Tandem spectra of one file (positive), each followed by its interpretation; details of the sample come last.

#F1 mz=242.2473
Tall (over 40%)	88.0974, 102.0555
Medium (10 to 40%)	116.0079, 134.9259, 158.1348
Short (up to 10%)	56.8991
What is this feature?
Ion formula probably C15H32NO+. A better scan would help confirm this. Much of the strong signal is not assigned to this ion. tR 20.5 min.

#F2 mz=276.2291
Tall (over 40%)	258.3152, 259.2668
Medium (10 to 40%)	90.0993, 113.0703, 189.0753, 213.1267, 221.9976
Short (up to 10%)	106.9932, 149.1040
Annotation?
The ion is C16H31NNaO+. Another ion of the same compound would help confirm this. Much of the strong signal is not assigned to this ion. tR 20.5 min.

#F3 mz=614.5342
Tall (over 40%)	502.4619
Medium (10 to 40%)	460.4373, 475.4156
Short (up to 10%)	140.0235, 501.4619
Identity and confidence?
Reads as inorganic or metal-containing ion. A better scan would help confirm this. Estimated probability 0.78. tR 20.6 min.

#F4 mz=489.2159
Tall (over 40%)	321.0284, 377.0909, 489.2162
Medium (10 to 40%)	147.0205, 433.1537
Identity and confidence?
Candidate ion formulas, none certain: C23H39O7P2+ 0.39; C28H35NaO4P+ 0.10. Mass differences fit C4H8 to 433.1537. tR 20.6 min.

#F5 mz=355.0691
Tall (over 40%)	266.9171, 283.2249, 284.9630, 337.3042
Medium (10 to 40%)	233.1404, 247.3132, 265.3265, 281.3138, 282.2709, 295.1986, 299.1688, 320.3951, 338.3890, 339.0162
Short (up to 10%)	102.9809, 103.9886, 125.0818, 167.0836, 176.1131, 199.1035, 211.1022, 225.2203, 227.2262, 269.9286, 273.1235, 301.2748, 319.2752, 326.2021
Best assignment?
Reads as siloxane background ion. A better scan would help confirm this. Estimated probability 0.93. tR 20.7 min.

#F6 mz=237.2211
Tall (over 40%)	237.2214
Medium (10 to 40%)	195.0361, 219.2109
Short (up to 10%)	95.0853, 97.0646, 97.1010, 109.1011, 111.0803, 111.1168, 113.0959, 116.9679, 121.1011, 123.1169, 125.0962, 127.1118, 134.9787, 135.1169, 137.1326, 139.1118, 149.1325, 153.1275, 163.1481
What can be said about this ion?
The ion is C16H29O+. Estimated probability 0.99. tR 20.7 min.
Fragment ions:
- 237.2214 = precursor
- 219.2109 = C16H27+
- 163.1481 = C12H19+
- 153.1275 = C10H17O+
- 149.1325 = C11H17+
- 139.1118 = C9H15O+
- 137.1326 = C10H17+
- 135.1169 = C10H15+
- 127.1118 = C8H15O+
- 125.0962 = C8H13O+
- 123.1169 = C9H15+
- 121.1011 = C9H13+
- 113.0959 = C7H13O+
- 111.1168 = C8H15+
- 111.0803 = C7H11O+
- 109.1011 = C8H13+
- 97.1010 = C7H13+
- 97.0646 = C6H9O+
- 95.0853 = C7H11+

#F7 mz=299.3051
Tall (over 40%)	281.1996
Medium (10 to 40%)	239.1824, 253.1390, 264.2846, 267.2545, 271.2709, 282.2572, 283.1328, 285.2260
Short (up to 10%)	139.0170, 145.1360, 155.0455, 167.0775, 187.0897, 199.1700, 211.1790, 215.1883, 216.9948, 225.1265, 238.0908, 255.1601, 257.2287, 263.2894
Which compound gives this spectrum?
Ion formula probably C18H39N2O+. A better scan would help confirm this. Much of the strong signal is not assigned to this ion. tR 20.8 min.

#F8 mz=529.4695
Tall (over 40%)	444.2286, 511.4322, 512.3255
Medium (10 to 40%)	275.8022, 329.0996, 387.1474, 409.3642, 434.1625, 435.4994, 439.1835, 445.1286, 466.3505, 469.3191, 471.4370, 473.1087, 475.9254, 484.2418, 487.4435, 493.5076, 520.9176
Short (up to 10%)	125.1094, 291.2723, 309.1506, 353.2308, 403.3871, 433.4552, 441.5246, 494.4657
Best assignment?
Ion formula probably C32H62N2NaO2+. Another ion of the same compound would help confirm this. Much of the strong signal is not assigned to this ion. tR 20.8 min.

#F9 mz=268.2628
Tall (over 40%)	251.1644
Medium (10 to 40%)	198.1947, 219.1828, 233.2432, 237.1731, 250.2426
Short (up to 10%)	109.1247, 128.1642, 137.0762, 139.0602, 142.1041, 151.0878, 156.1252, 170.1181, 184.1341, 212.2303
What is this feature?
The ion is C17H34NO+. A better scan would help confirm this. Much of the strong signal is not assigned to this ion. tR 20.8 min.

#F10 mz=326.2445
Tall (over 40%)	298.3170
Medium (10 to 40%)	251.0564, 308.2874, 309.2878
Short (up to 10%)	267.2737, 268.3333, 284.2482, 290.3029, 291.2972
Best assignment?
The ion is C20H33NNaO+. Another ion of the same compound would help confirm this. Much of the strong signal is not assigned to this ion. tR 20.8 min.

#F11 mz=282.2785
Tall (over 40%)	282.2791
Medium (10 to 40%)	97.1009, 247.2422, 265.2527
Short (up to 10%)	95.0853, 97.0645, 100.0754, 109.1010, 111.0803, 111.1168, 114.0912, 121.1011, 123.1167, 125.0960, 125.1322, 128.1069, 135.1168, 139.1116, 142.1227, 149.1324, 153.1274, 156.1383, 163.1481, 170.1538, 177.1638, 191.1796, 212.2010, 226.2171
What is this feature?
A weak lead: FA 18:1 amide, C18H35NO, [M+H]+. Estimated probability 0.61. tR 20.9 min.
Fragment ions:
- 282.2791 = precursor
- 265.2527 = C18H33O+
- 247.2422 = C18H31+
- 226.2171 = C14H28NO+
- 212.2010 = C13H26NO+
- 170.1538 = C10H20NO+
- 156.1383 = C9H18NO+
- 153.1274 = C10H17O+
- 149.1324 = C11H17+
- 142.1227 = C8H16NO+
- 139.1116 = C9H15O+
- 135.1168 = C10H15+
- 128.1069 = C7H14NO+
- 125.1322 = C9H17+
- 125.0960 = C8H13O+
- 123.1167 = C9H15+
- 121.1011 = C9H13+
- 114.0912 = C6H12NO+
- 111.1168 = C8H15+
- 111.0803 = C7H11O+
- 109.1010 = C8H13+
- 100.0754 = C5H10NO+
- 97.1009 = C7H13+
- 97.0645 = C6H9O+
- 95.0853 = C7H11+

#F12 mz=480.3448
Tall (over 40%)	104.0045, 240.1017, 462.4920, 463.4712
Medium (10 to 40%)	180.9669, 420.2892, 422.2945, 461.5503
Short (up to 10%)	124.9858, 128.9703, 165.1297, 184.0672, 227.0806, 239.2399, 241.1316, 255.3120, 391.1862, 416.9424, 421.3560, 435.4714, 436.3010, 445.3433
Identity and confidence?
The ion is C24H51NO6P+. A better scan would help confirm this. tR 21.0 min.

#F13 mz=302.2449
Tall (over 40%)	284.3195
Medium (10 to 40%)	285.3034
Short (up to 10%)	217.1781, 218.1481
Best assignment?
The ion is C18H33NNaO+. Another ion of the same compound would help confirm this. Much of the strong signal is not assigned to this ion. tR 21.0 min.

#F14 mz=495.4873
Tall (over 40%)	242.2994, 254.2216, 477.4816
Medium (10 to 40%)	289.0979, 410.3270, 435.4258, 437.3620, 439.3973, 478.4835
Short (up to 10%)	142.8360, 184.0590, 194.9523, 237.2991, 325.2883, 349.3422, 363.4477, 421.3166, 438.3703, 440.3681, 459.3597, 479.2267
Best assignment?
Ion formula probably C31H63N2O2+. A better scan would help confirm this. tR 21.1 min.

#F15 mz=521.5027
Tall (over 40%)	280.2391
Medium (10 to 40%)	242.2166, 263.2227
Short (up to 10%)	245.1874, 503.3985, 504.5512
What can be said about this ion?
Candidate ion formulas, none certain: C33H65N2O2+ 0.13. tR 21.1 min.

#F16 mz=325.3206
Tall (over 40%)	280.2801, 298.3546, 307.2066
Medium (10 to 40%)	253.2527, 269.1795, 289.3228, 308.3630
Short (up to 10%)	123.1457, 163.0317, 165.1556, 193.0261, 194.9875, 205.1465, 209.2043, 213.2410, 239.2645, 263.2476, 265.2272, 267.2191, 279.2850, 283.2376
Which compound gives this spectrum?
The ion is C20H41N2O+. A better scan would help confirm this. Much of the strong signal is not assigned to this ion. tR 21.1 min.

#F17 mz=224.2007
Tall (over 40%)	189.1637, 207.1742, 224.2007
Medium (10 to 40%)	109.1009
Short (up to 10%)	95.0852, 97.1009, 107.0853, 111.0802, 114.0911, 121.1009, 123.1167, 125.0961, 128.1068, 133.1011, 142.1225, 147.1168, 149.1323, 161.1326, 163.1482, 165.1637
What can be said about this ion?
A weak lead: FA 14:2 amide, C14H25NO, [M+H]+. Estimated probability 0.75. tR 21.2 min.
Fragment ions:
- 224.2007 = precursor
- 207.1742 = C14H23O+
- 189.1637 = C14H21+
- 165.1637 = C12H21+
- 163.1482 = C12H19+
- 161.1326 = C12H17+
- 149.1323 = C11H17+
- 147.1168 = C11H15+
- 142.1225 = C8H16NO+
- 128.1068 = C7H14NO+
- 125.0961 = C8H13O+
- 123.1167 = C9H15+
- 121.1009 = C9H13+
- 114.0911 = C6H12NO+
- 111.0802 = C7H11O+
- 109.1009 = C8H13+
- 107.0853 = C8H11+
- 97.1009 = C7H13+
- 95.0852 = C7H11+

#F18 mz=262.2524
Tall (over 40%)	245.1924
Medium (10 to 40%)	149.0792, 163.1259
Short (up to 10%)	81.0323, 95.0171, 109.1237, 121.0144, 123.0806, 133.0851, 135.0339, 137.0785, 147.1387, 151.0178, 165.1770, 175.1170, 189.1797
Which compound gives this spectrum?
Ion formula probably C18H32N+. A better scan would help confirm this. Much of the strong signal is not assigned to this ion. tR 21.4 min.

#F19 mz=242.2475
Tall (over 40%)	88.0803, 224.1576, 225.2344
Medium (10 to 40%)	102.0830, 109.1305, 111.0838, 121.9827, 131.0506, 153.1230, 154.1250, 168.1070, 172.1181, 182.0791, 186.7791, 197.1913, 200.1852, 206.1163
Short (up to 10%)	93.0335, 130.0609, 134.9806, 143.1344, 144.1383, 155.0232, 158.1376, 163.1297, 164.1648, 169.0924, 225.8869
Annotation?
Low-mass fragments fit 144.1383 C8H18NO+. tR 21.6 min.

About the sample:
Organism or sample type: Homo sapiens
Instrument: LTQ Orbitrap Velos
Preparation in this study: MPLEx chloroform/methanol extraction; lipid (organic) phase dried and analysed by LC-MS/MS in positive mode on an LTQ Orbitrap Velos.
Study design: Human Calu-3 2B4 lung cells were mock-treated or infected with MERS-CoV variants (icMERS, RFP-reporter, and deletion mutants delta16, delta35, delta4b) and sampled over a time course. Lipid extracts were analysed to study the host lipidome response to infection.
Time: 18 hours
Method: lipidomics, positive mode
Treatment: MERS-CoV delta4b mutant infection
Material: Calu-3 2B4 cells
Title: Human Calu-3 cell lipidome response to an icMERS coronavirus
